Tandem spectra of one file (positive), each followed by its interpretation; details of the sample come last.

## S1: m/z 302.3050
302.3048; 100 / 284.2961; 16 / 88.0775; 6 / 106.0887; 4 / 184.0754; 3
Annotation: Composition C18H40NO2+; not identified further. Retention 6.4 min.

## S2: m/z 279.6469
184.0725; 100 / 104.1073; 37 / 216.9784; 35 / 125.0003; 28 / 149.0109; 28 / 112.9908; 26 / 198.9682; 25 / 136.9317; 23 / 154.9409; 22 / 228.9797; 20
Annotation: No confident match or formula. Retention 6.8 min.

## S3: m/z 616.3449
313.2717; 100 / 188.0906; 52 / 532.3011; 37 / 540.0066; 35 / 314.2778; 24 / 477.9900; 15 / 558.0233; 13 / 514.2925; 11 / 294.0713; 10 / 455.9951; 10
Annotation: Tentative composition C27H55NO12P+. A better scan would help confirm this. Retention 6.9 min.

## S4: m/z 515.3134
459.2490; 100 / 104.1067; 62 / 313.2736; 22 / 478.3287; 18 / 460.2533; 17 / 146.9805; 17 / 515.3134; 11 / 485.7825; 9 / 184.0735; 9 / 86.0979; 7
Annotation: Precursor loses C4H8 to 459.2490. By mass alone: 104.1067 C5H14NO+. Retention 7.0 min.

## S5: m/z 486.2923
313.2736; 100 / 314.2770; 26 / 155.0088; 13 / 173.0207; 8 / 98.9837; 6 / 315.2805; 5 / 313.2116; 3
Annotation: A weak lead: LPG 16:0, C22H45O9P, [M+H]+. What was isolated is the M+1 isotope of that ion. Retention 7.2 min.

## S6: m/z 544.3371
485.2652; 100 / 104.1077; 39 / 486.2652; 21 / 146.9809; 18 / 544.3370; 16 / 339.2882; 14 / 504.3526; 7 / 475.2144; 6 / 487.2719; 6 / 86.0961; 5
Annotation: Composition C26H52NNaO7P+; not identified further. Retention 7.2 min.

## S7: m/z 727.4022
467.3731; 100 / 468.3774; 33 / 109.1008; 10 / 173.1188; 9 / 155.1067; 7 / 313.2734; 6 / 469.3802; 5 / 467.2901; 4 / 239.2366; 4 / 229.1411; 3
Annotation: Likely the lipid PI 25:1;O (C34H63O14P, [M+H]+). Retention 7.8 min.
Peak assignments: 467.3731 C28H51O5+ | 313.2734 C19H37O3+ | 239.2366 C16H31O+ | 155.1067 C9H15O2+ | 109.1008 C8H13+

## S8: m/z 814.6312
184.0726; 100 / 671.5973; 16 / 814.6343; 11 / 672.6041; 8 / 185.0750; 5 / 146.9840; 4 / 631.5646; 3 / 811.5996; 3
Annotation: C46H89NO8P+; most likely C46H88NO8P as [M+H]+. No structure assigned. Likely class: Glycerophospholipids. Retention 9.4 min.
Peak assignments: 814.6343 C46H89NO8P+ (precursor) | 672.6041 C40H83NO4P+ | 671.5973 C44H79O4+ | 184.0726 C5H15NO4P+

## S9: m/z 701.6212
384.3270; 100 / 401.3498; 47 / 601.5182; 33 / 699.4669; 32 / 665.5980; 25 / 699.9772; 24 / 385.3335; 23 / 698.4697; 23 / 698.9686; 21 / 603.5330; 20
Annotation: Tentative composition C44H81N2O4+. Retention 9.6 min.

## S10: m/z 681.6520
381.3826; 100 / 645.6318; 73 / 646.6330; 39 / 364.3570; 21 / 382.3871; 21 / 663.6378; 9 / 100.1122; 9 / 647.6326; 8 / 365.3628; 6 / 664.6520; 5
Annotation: Tentatively CCCCCCC(O)CCCCCCCCCCC(=O)NCCCCCCNC(=O)CCCCCCCCCCC(O)CCCCCC or a related isomer (C42H84N2O4, [M+H]+). Retention 9.7 min.

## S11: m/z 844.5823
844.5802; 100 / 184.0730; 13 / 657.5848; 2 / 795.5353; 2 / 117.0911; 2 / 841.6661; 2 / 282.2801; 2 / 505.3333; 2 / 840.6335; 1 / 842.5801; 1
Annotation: Tentative composition C47H84NNaO8P+. Retention 10.5 min.
Peak assignments: 844.5802 C47H84NNaO8P+ (precursor) | 657.5848 C46H75NO+• | 117.0911 C6H13O2+

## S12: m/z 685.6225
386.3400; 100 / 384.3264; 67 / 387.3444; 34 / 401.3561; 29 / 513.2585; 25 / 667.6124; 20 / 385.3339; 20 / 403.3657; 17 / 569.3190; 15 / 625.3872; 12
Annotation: Precursor loses H2O to 667.6124. Retention 11.1 min.

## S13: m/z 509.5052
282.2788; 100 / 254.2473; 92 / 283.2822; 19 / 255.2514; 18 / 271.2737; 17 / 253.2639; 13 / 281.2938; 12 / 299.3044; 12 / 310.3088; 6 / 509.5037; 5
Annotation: Tentatively N-[2-(tetradecanoylamino)ethyl]hexadecanamide, CCCCCCCCCCCCCCCC(=O)NCCNC(=O)CCCCCCCCCCCCC or a related isomer (C32H64N2O2, [M+H]+). Likely class: Fatty Acyls. Retention 11.2 min.
Structure candidates for C32H64N2O2 [M+H]+, most likely first: N-[2-(tetradecanoylamino)ethyl]hexadecanamide, CCCCCCCCCCCCCCCC(=O)NCCNC(=O)CCCCCCCCCCCCC 50% | not listed 50%
Peak assignments: 509.5037 C32H65N2O2+ (precursor) | 299.3044 C18H39N2O+ | 282.2788 C18H36NO+ | 281.2938 C18H37N2+ | 271.2737 C16H35N2O+ | 254.2473 C16H32NO+ | 253.2639 C16H33N2+

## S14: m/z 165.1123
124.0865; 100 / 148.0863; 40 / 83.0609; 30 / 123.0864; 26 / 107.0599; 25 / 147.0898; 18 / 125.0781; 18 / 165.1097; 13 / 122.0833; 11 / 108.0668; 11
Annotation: Precursor loses NH3 to 148.0863. By mass alone: 148.0863 C8H10N3+, 124.0865 C6H10N3+, 107.0599 C6H7N2+. Retention 13.1 min.

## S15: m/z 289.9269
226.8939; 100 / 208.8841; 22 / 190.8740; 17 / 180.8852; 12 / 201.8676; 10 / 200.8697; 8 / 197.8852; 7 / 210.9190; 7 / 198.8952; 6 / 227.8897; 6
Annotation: Reads as inorganic or metal-containing ion. Retention 13.4 min.

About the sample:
Source given for the study: food metagenome
Instrument: maXis
Study design: A test dataset of diverse food samples (plant, meat, dairy, fish, processed foods) analysed by untargeted LC-MS/MS for a food ontology and metabolomics workshop. Each run is a different food item; no experimental intervention is designed.
Preparation in this study: C18 reversed-phase UHPLC on a Bruker maXis Impact, positive polarity LC-MS/MS.
Material: minute rice, raw
Setting: food
Method: maXis Impact C18 RP-UHPLC positive mode
Title: GFOP CMI workshop test data
Tags: CMI workshop
